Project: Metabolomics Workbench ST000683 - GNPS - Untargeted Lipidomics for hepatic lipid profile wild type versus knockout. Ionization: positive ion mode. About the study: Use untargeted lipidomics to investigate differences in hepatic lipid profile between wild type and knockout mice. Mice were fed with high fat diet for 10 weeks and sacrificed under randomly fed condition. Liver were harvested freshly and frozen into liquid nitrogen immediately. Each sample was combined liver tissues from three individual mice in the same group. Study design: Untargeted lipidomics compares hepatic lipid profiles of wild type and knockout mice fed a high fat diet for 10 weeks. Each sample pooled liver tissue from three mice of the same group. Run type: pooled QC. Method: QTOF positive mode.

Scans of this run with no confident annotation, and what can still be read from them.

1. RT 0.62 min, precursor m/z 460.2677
460.2683 100 C26H38NO6+ precursor
415.2112 24 C24H31O6+ (loss of C2H7N)
119.0863 22 C9H11+
443.2076 17
135.0813 5 C9H11O+
281.1399 3 C15H21O5+
425.3283 1
107.0877 1
238.1222 1
129.0562 1
117.0727 1
74.0994 1
309.1417 1
147.0659 1
413.9071 1
133.0627 1
69.0380 1
Result: Best ion formula, uncertain: C26H38NO6+.

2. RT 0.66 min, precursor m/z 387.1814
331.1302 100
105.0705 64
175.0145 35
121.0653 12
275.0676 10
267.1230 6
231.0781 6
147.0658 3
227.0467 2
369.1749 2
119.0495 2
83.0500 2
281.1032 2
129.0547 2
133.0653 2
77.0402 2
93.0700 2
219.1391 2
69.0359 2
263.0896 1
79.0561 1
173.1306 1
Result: Low-mass fragments fit 121.0653 C8H9O+, 105.0705 C8H9+.

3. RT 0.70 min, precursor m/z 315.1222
149.0595 100 C9H9O2+
315.1210 19 C18H19O5+ precursor
105.0331 13 C7H5O+
280.2334 12
187.1097 12
298.2419 3
77.0398 3
269.1839 3
255.1146 3
213.1275 2
172.1020 2
297.1314 2
199.1141 2
227.1255 2
298.2757 2
297.2057 2
255.1744 2
254.9850 2
59.0638 2
241.1938 2
173.1306 2
297.1874 2
Result: [M+H]+ of C18H18O5; best candidate, uncertain: Diethylene glycol dibenzoate, O=C(OCCOCCOC(=O)c1ccccc1)c1ccccc1. This scan alone may not settle the call.
Ranked candidates for C18H18O5 [M+H]+: Diethylene glycol dibenzoate, O=C(OCCOCCOC(=O)c1ccccc1)c1ccccc1: 0.62; not listed: 0.38

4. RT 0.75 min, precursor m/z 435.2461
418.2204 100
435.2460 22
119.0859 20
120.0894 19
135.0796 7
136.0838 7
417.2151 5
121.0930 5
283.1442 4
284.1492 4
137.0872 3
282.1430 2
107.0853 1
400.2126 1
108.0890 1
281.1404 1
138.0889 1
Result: Mass differences fit NH3 to 418.2204. Low-mass fragments fit 119.0859 C9H11+.

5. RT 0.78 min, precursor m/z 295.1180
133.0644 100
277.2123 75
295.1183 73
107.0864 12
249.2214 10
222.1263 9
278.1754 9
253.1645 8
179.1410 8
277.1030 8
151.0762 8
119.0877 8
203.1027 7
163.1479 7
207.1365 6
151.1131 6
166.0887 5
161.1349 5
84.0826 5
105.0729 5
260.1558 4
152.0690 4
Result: Low-mass fragments fit 151.0762 C9H11O2+, 107.0864 C8H11+.

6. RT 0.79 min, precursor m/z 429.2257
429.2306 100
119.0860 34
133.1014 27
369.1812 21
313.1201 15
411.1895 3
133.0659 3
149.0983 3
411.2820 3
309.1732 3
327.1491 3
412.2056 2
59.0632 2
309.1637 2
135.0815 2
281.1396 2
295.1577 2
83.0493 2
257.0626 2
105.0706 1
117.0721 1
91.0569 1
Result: Low-mass fragments fit 135.0815 C9H11O+, 133.1014 C10H13+, 119.0860 C9H11+.

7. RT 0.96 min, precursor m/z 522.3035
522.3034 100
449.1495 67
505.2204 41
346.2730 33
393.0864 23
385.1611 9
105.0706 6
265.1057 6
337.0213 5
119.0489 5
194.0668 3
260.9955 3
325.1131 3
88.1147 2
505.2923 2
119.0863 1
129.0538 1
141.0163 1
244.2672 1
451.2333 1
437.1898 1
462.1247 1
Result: Mass differences fit C6H8O6 to 346.2730. Low-mass fragments fit 105.0706 C8H9+.

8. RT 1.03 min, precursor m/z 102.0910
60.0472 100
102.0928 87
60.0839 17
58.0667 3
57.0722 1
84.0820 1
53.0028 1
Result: Best ion formula, uncertain: C5H12NO+.

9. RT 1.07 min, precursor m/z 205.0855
149.0228 100 C8H5O3+ (loss of C4H8)
103.0029 13
146.0633 11
188.0690 10
188.1378 9
84.9970 8
170.1202 8
145.0180 7
145.0530 7
121.0244 6
144.0856 5
93.0372 5
169.9696 4
170.0763 4
146.0857 4
143.0633 3
142.0606 3
122.9428 3
118.0853 3
91.0546 3
175.1300 3
149.1302 3
Result: [M+H-H2O]+ of C12H14O4; best candidate, uncertain: Monobutyl phthalate, CCCCOC(=O)c1ccccc1C(=O)O. This scan alone may not settle the call.
Ranked candidates for C12H14O4 [M+H-H2O]+: Monobutyl phthalate, CCCCOC(=O)c1ccccc1C(=O)O: 0.63; Diethyl phthalate, CCOC(=O)c1ccccc1C(=O)OCC: 0.03; not listed: 0.34

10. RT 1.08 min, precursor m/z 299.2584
281.2469 100 C18H33O2+ (loss of H2O)
299.2613 30 C18H35O3+ precursor
187.0013 27
263.2345 19
130.9390 19
243.0620 10
245.2246 10
198.1121 9
156.1009 7
282.2456 6
139.1090 5
109.1007 5 C8H13+
281.1606 5
189.1676 4
96.9480 4
207.1723 4
57.0713 4
147.1196 4
127.1115 4
123.1202 4
81.0699 4
83.0902 4
Result: C18H35O3+; most likely C18H34O3 as [M+H]+. No structure assigned. This scan alone may not settle the call.
Ranked candidates for C18H34O3 [M+H]+: 10-Oxooctadecanoic acid, CCCCCCCCC(=O)CCCCCCCCC(=O)O: 0.10; 12-Oxooctadecanoic acid, CCCCCCC(=O)CCCCCCCCCCC(=O)O: 0.06; 4-Oxooctadecanoic acid, CCCCCCCCCCCCCCC(=O)CCC(=O)O: 0.03; not listed: 0.81

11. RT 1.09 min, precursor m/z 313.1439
149.0230 100 C8H5O3+
91.0552 77 C7H7+
313.1416 50 C19H21O4+ precursor
205.0849 33 C12H13O3+
239.0697 6 C15H11O3+ (loss of C4H10O)
121.0274 2
65.0412 2
253.1419 1
295.2072 1
Result: [M+H]+ of C19H20O4; a weak lead is Benzyl butyl phthalate, CCCCOC(=O)c1ccccc1C(=O)OCc1ccccc1 or something close to it. Class: Benzene and substituted derivatives.
Ranked candidates for C19H20O4 [M+H]+: Benzyl butyl phthalate, CCCCOC(=O)c1ccccc1C(=O)OCc1ccccc1: 0.53; not listed: 0.47

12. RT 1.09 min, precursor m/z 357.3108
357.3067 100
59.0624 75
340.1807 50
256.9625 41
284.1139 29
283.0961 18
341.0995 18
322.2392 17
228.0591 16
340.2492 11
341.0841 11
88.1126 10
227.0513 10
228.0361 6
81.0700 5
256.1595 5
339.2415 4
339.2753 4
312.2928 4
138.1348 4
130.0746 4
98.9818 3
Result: Low-mass fragments fit 88.1126 C5H14N+, 81.0700 C6H9+.

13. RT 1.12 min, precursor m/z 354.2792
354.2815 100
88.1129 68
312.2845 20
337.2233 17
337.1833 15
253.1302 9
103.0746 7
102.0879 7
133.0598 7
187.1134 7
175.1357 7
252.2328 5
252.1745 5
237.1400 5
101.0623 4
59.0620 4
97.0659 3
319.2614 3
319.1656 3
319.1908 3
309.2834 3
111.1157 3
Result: Low-mass fragments fit 88.1129 C5H14N+. Tentative formulas, best first: C24H36NO+ (score 0.18, explains 27%).

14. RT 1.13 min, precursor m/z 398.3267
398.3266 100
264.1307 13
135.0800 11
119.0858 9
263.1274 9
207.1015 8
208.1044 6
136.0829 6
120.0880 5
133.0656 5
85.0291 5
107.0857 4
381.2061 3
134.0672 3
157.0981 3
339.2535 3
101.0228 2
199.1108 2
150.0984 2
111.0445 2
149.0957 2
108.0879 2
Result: Best ion formula, uncertain: C23H44NO4+.

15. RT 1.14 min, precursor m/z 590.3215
590.3214 100 C30H50NNaO7P+ precursor
531.2477 38 C27H41NaO7P+ (loss of C3H9N)
407.2544 10
146.9811 5 C2H5NaO4P+
385.2741 5 C25H37O3+
588.4458 1
86.0977 1
Result: Tentatively the lipid LPC 22:6 (C30H50NO7P, [M+Na]+).

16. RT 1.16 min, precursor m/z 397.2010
397.2002 100 C24H29O5+ precursor
263.1260 29
135.0802 21 C9H11O+
207.1014 20 C12H15O3+
119.0856 15 C9H11+
133.0646 9 C9H9O+
199.1118 6 C14H15O+
107.0853 5 C8H11+
149.0956 3 C10H13O+
157.1010 3 C12H13+
129.0548 3 C6H9O3+
133.1004 2 C10H13+
171.1157 2
217.1233 2 C14H17O2+
161.0971 2 C11H13O+
101.0249 2
145.1004 2 C11H13+
156.0926 2
113.0597 1 C6H9O2+
111.0454 1
105.0686 1
91.0556 1
Result: Best ion formula, uncertain: C24H29O5+.
Ranked candidates for C24H30O6 [M+H-H2O]+: Dimethyldibenzylidene sorbitol, Cc1ccc(C2OC3COC(c4ccc(C)c(C)c4)OC3C(C(O)CO)O2)cc1C: 0.10; Cc1cc(C)cc(C2OC3COC(c4cc(C)cc(C)c4)OC3C(C(O)CO)O2)c1: 0.03; not listed: 0.87

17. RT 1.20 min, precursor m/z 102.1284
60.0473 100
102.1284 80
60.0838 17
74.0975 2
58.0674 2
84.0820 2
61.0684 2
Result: Best ion formula, uncertain: C6H16N+.

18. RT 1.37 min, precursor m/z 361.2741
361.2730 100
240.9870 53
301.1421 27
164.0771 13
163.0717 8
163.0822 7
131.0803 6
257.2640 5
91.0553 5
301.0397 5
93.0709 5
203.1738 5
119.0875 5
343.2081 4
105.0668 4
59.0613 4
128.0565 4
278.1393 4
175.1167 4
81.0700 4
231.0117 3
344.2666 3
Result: Best ion formula, uncertain: C23H37O3+. This spectrum alone may not be enough to confirm it.

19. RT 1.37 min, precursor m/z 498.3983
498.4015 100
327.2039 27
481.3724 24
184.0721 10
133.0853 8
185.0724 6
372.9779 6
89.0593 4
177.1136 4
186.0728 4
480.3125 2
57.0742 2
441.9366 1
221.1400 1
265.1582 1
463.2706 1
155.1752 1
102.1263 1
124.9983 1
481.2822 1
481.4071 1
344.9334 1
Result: Mass differences fit NH3 to 481.3724. Low-mass fragments fit 89.0593 C4H9O2+.

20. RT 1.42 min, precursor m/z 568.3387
568.3380 100 C28H52NNaO7P+ precursor
509.2655 25 C25H43NaO7P+ (loss of C3H9N)
184.0731 11
363.2887 6
146.9820 5 C2H5NaO4P+
385.2708 3
550.3340 1
86.0970 1
Result: Tentatively the lipid LPC 20:3 (C28H52NO7P, [M+Na]+). This ion alone may not settle the call.

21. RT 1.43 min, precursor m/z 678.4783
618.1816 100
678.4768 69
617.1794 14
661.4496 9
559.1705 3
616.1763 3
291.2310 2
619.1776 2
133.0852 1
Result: Best ion formula, uncertain: C35H68NO11+. Much of the strong signal is not assigned to this ion.

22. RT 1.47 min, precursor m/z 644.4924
644.4944 100 C32H70NO11+ precursor
459.2802 23 C20H43O11+
133.0863 4 C6H13O3+
627.4673 3 C32H67O11+ (loss of NH3)
177.1115 3 C8H17O4+
584.3029 2
89.0607 2 C4H9O2+
415.2543 1 C18H39O10+
221.1373 1 C10H21O5+
371.2267 1
265.1634 1
345.2096 1
Result: [M+NH4]+ of C32H66O11; a weak lead is CCCCCCCCCCCCOCCOCCOCCOCCOCCOCCOCCOCCOCCOCCO or something close to it.
Ranked candidates for C32H66O11 [M+NH4]+: CCCCCCCCCCCCOCCOCCOCCOCCOCCOCCOCCOCCOCCOCCO: 0.35; CCCCCCCCCCC(C)OCCOCCOCCOCCOCCOCCOCCOCCOCCOCCO (in silico): 0.03; not listed: 0.62
